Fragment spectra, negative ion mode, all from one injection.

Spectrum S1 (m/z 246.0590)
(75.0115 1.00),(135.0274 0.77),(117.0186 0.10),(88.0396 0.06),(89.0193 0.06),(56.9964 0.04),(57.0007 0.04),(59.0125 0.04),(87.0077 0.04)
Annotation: Small ions: 88.0396 C3H6NO2-. Candidate ion formulas, none certain: C10H13FNO3S- (score 0.10, explains 83%). Eluted at 338 s.

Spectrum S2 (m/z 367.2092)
(210.1263 1.00),(152.0428 0.55),(114.0614 0.38),(88.0383 0.29),(177.0367 0.29),(210.1100 0.29),(252.1499 0.29),(41.0165 0.19),(61.9862 0.19),(113.0342 0.19) <C4H5N2O2->
Annotation: Tentative composition C16H27N6O4-. This scan alone may not settle the call. Eluted at 338 s.

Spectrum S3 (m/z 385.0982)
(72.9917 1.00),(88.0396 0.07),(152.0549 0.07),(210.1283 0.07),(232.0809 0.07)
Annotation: Small ions: 88.0396 C3H6NO2-, 72.9917 C2HO3-. Candidate ion formulas, none certain: C18H17N4O4S- (score 0.14, explains 88%). Eluted at 338 s.

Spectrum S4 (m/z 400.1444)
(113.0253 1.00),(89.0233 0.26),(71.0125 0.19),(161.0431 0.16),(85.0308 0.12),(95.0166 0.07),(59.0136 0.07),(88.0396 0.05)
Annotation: Small ions: 113.0253 C5H5O3-, 89.0233 C3H5O3-, 88.0396 C3H6NO2-, 71.0125 C3H3O2-, 59.0136 C2H3O2-. Eluted at 338 s.

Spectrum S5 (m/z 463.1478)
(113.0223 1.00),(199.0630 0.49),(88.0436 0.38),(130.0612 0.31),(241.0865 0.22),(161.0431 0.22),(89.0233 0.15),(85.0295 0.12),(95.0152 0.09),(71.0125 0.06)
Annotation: Small ions: 89.0233 C3H5O3-, 85.0295 C4H5O2-, 71.0125 C3H3O2-. Eluted at 338 s.

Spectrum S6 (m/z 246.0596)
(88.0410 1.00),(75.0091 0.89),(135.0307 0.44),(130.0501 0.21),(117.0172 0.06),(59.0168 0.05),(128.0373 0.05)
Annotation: Small ions: 88.0410 C3H6NO2-, 75.0091 C2H3O3-. Candidate ion formulas, none certain: C10H13FNO3S- (score 0.09, explains 84%). Eluted at 338 s.

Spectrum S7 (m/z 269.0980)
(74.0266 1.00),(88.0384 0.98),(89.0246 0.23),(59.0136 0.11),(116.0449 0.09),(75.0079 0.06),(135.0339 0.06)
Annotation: Small ions: 75.0079 C2H3O3-, 59.0136 C2H3O2-. Eluted at 338 s.

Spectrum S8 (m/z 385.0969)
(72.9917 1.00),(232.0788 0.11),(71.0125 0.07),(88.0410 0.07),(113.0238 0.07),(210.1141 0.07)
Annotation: Small ions: 88.0410 C3H6NO2-, 72.9917 C2HO3-, 71.0125 C3H3O2-. Candidate ion formulas, none certain: C18H17N4O4S- (score 0.33, explains 96%). Eluted at 339 s.

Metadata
Organism: Homo sapiens
Instrument: ABI Sciex 6600 TripleTOF
Study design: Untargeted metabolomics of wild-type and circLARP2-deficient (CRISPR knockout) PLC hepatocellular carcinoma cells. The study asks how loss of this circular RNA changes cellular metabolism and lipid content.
Material: Cultured cells
Strain: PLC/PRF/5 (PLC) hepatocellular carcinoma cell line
Genotype: circLARP2 knockout
Run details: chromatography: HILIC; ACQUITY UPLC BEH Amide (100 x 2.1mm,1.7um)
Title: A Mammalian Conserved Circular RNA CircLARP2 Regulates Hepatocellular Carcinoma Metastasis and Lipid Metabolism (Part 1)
